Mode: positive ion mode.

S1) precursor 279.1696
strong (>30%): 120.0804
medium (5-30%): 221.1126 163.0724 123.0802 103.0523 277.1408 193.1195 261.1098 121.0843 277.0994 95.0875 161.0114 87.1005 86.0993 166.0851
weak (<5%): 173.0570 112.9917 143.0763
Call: Tentatively Phenylalanylisoleucine, CCC(C)C(NC(=O)C(N)Cc1ccccc1)C(=O)O or a related isomer (C15H22N2O3, [M+H]+). Class: Carboxylic acids and derivatives. This scan alone may not settle the call. Estimated probability 0.63. RT = 3.5 min.
Candidates for C15H22N2O3 [M+H]+, with the chance of each: H-Phe-Leu-OH, CC(C)CC(NC(=O)C(N)Cc1ccccc1)C(=O)O (0.19) | Phenylalanylisoleucine, CCC(C)C(NC(=O)C(N)Cc1ccccc1)C(=O)O (0.09) | other (0.72)
Peaks: 120.0804: C8H10N+ | 166.0851: C9H12NO2+

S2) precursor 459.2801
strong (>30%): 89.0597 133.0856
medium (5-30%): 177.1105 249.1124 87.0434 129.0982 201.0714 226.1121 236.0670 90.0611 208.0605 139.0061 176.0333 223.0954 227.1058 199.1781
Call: Likely decaethylene glycol, OCCOCCOCCOCCOCCOCCOCCOCCOCCOCCO (C20H42O11, [M+H]+). Class: Organooxygen compounds. Estimated probability 0.88. RT = 3.6 min.
Candidates for C20H42O11 [M+H]+, with the chance of each: decaethylene glycol, OCCOCCOCCOCCOCCOCCOCCOCCOCCOCCO (0.88) | other (0.12)
Peaks: 87.0434: C4H7O2+ | 89.0597: C4H9O2+ (*CCOCCO) | 133.0856: C6H13O3+ (*CCOCCOCCO) | 177.1105: C8H17O4+ (*CCOCCOCCOCCO) | 227.1058: C15H15O2+ | 249.1124: C14H17O4+

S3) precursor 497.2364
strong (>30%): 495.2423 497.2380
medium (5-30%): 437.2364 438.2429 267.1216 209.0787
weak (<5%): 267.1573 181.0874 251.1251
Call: Ion formula probably C20H42KO11+. This ion alone may not settle the call. Much of the strong signal is not assigned to this ion. RT = 3.6 min

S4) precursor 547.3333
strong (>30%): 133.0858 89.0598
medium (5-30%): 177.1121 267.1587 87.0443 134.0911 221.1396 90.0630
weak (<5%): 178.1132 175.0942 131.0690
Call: Tentatively dodecaethylene glycol, OCCOCCOCCOCCOCCOCCOCCOCCOCCOCCOCCOCCO (C24H50O13, [M+H]+). Estimated probability 0.67. RT = 3.8 min.
Candidates for C24H50O13 [M+H]+, with the chance of each: dodecaethylene glycol, OCCOCCOCCOCCOCCOCCOCCOCCOCCOCCOCCOCCO (0.67) | other (0.33)
Peaks: 87.0443: C4H7O2+ | 89.0598: C4H9O2+ | 133.0858: C6H13O3+ | 177.1121: C8H17O4+ | 221.1396: C10H21O5+ | 267.1587: C15H23O4+

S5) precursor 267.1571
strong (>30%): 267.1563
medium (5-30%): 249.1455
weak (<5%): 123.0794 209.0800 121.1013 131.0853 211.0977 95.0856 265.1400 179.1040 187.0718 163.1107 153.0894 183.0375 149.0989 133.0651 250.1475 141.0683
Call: Ion formula C15H23O4+; adduct and structure open. This scan alone may not settle the call. RT = 3.8 min

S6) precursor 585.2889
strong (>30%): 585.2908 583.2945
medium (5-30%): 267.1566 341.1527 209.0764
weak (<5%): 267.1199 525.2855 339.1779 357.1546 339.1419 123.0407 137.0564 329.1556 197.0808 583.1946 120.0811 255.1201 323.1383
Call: Ion formula probably C24H50KO13+. This ion alone may not settle the call. RT = 3.8 min

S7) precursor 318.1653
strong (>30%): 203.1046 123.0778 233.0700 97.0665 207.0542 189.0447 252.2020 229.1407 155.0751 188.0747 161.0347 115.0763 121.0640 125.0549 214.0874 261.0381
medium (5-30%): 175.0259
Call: Ion formula probably C16H25NNaO4+. This ion alone may not settle the call. RT = 3.9 min

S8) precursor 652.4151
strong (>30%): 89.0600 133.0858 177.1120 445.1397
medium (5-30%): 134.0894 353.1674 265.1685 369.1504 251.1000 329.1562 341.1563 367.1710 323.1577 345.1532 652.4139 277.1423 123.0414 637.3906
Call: Likely HO-PEG14-OH, OCCOCCOCCOCCOCCOCCOCCOCCOCCOCCOCCOCCOCCOCCO (C28H58O15, [M+NH4]+). Estimated probability 0.85. RT = 4.0 min.
Candidates for C28H58O15 [M+NH4]+, with the chance of each: HO-PEG14-OH, OCCOCCOCCOCCOCCOCCOCCOCCOCCOCCOCCOCCOCCOCCO (0.85) | other (0.15)
Peaks: 89.0600: C4H9O2+ (*CCOCCO) | 133.0858: C6H13O3+ (*CCOCCOCCO) | 177.1120: C8H17O4+ (*CCOCCOCCOCCO) | 277.1423: C16H21O4+ | 345.1532: C16H25O8+ | 652.4139: precursor

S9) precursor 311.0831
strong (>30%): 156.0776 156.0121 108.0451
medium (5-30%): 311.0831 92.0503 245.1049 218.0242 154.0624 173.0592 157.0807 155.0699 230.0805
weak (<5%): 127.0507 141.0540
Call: Likely Sulfadimethoxine, COc1cc(NS(=O)(=O)c2ccc(N)cc2)nc(OC)n1 (C12H14N4O4S, [M+H]+). Class: Benzene and substituted derivatives. Estimated probability 0.79. RT = 4.3 min.
Candidates for C12H14N4O4S [M+H]+, with the chance of each: Sulfadimethoxine, COc1cc(NS(=O)(=O)c2ccc(N)cc2)nc(OC)n1 (0.79) | sulphamoprine, COc1cc(OC)nc(NS(=O)(=O)c2ccc(N)cc2)n1 (0.09) | Sulfadoxine, COc1ncnc(NS(=O)(=O)c2ccc(N)cc2)c1OC (0.05) | other (0.07)
Peaks: 92.0503: C6H6N+ (*c1ccc(N)cc1) | 108.0451: C6H6NO+ | 127.0507: C5H7N2O2+ | 155.0699: C8H11O3+ | 156.0121: C6H6NO2S+ (*S(=O)(=O)c1ccc(N)cc1) | 156.0776: C6H10N3O2+ (*Nc1cc(OC)nc(OC)n1) | 218.0242: C6H8N3O4S+ (*S(=O)(=O)Nc1cc(OC)nc(OC)n1) | 245.1049: C12H13N4O2+ | 311.0831: precursor

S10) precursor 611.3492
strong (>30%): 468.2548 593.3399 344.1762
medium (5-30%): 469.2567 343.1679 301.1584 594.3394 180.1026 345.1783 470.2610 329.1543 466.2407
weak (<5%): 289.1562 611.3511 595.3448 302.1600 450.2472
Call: Ranked ion formulas (unconfirmed): C38H47N2O5+ 0.27. Mass differences fit H2O to 593.3399. RT = 4.5 min

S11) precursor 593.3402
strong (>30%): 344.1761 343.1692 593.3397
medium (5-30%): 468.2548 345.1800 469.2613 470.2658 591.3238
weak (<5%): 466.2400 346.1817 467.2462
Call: Likely formula C33H44N4O6 ([M+H]+, ion C33H45N4O6+). This scan alone may not settle the call. Estimated probability 0.78. RT = 4.6 min.
Candidates for C33H44N4O6 [M+H]+, with the chance of each: CCC1=C(C)C(=O)NC1CC1=NC(=Cc2[nH]c(CC3NC(=O)C(CC)C3C)c(C)c2CCC(=O)O)C(CCC(=O)O)=C1C (in silico) (0.10) | CCC=C(C)C(Cc1[nH]c(C=C2N=C(CC3NC(=O)C(C)=C3CC)C(C)=C2CCC(=O)O)c(CCC(=O)O)c1C)NC=O (0.03) | other (0.87)
Peaks: 343.1692: C24H23O2+ | 344.1761: C22H22N3O+ | 468.2548: C31H34NO3+ | 593.3397: precursor

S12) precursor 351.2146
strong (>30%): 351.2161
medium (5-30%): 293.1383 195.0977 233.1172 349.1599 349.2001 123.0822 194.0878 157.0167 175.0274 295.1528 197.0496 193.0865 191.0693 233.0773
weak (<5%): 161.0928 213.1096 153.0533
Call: Ion formula probably C20H31O5+. This scan alone may not settle the call. RT = 4.8 min

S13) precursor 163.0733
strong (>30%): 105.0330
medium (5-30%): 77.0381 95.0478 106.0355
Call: Not annotated. RT = 5.0 min

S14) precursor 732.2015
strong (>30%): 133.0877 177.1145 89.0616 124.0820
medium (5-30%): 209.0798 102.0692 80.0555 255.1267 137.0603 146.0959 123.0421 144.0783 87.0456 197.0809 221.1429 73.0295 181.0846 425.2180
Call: Small ions: 87.0456 C4H7O2+, 73.0295 C3H5O2+. RT = 5.4 min

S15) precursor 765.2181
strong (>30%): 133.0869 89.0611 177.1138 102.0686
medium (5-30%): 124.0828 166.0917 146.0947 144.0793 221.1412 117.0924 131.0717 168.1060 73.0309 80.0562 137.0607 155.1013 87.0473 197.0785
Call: Small ions: 117.0924 C6H13O2+, 89.0611 C4H9O2+. Possible markers: 89.0611 (polyethylene glycol unit). RT = 5.4 min

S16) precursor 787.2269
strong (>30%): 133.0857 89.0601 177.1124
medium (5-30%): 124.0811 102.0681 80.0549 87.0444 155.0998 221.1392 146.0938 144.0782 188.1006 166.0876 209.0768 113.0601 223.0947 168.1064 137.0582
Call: Small ions: 89.0601 C4H9O2+, 87.0444 C4H7O2+. Possible markers: 89.0601 (polyethylene glycol unit). RT = 5.4 min

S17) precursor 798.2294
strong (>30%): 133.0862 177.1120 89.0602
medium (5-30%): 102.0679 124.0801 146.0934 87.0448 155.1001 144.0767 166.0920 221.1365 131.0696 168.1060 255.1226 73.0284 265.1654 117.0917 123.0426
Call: Small ions: 89.0602 C4H9O2+, 87.0448 C4H7O2+, 73.0284 C3H5O2+. Possible markers: 89.0602 (polyethylene glycol unit). RT = 5.4 min

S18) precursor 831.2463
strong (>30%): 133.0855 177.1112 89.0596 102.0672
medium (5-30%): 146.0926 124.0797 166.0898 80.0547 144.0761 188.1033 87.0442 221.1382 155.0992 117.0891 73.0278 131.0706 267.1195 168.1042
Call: Small ions: 89.0596 C4H9O2+, 87.0442 C4H7O2+, 73.0278 C3H5O2+. Possible markers: 89.0596 (polyethylene glycol unit). RT = 5.4 min

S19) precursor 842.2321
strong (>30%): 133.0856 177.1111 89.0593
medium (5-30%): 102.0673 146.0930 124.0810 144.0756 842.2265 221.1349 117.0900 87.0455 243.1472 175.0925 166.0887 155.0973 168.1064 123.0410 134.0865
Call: Small ions: 89.0593 C4H9O2+, 87.0455 C4H7O2+. Possible markers: 89.0593 (polyethylene glycol unit). RT = 5.4 min

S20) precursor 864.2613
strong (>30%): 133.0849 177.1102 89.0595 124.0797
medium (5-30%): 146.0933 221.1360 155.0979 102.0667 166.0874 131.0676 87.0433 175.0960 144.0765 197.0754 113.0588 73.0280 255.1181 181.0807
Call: Small ions: 89.0595 C4H9O2+, 87.0433 C4H7O2+, 73.0280 C3H5O2+. Possible markers: 89.0595 (polyethylene glycol unit). RT = 5.5 min

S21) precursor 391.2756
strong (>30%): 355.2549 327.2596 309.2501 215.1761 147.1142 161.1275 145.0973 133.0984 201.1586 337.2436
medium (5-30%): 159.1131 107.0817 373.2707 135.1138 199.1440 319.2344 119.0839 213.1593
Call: Mass differences fit 2 H2O to 355.2549, 3 H2O to 337.2436, CH2O2 + H2O to 327.2596. RT = 5.9 min

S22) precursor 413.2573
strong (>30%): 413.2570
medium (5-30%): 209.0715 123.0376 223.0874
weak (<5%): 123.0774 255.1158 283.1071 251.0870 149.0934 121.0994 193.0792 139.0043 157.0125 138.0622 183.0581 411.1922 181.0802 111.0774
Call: Not annotated. RT = 6.1 min

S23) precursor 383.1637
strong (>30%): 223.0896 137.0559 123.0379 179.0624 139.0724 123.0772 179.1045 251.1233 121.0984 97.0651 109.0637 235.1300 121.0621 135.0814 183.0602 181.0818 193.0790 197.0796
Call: Mass differences fit C5H8O4 to 251.1233. RT = 7.4 min

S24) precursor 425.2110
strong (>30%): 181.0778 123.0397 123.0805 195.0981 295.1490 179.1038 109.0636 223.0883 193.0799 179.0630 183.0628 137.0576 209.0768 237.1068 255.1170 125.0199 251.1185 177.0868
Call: Ion formula probably C20H34NaO8+. This scan alone may not settle the call. Much of the strong signal is not assigned to this ion. RT = 7.5 min

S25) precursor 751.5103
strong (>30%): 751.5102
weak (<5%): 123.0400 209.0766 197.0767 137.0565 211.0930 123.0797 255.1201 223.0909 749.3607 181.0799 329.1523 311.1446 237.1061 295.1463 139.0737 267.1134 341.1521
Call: Ion formula probably C37H76NaO13+. This ion alone may not settle the call. Estimated probability 0.60. RT = 7.6 min

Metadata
Sample origin: Homo sapiens
Acquired on: maXis
Material: feces (swab extract)
Extract: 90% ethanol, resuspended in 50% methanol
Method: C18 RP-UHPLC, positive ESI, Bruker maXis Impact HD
Study: feeding study
MassIVE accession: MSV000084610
